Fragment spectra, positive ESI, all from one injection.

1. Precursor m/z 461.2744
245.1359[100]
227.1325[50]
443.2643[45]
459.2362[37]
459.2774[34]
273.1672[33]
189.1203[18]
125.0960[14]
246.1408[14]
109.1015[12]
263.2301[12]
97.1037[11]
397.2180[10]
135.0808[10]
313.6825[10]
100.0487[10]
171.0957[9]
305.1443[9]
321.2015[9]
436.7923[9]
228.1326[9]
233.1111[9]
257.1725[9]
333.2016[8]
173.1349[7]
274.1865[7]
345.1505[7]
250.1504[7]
Ion formula C23H41O9+; adduct and structure open. A better scan would help confirm this. Much of the strong signal is not assigned to this ion. Retention time: 5.2 min.

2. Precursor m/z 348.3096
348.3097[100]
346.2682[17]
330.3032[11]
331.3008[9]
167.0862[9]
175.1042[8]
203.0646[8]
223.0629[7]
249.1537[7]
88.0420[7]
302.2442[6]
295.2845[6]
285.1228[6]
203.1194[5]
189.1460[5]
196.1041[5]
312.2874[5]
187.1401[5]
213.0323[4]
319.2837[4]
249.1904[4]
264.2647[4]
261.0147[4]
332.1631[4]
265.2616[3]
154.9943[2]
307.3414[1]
Best ion formula, uncertain: C19H42NO4+. A better scan would help confirm this. Retention time: 5.2 min.

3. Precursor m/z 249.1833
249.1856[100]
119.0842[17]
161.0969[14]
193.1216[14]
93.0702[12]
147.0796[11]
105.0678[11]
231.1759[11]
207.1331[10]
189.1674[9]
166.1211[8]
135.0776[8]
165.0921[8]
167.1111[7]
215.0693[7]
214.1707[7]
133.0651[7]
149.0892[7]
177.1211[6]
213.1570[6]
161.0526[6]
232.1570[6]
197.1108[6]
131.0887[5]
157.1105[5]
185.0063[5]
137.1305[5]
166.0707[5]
Best ion formula, uncertain: C16H25O2+. Retention time: 5.2 min.

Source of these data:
Source: Homo sapiens
Instrument: maXis
Preparation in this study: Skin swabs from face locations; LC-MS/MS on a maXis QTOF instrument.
Treatment: Colgate facial cleanser
Time: day 1, 8 hours after first use
Material: facial skin swab
Data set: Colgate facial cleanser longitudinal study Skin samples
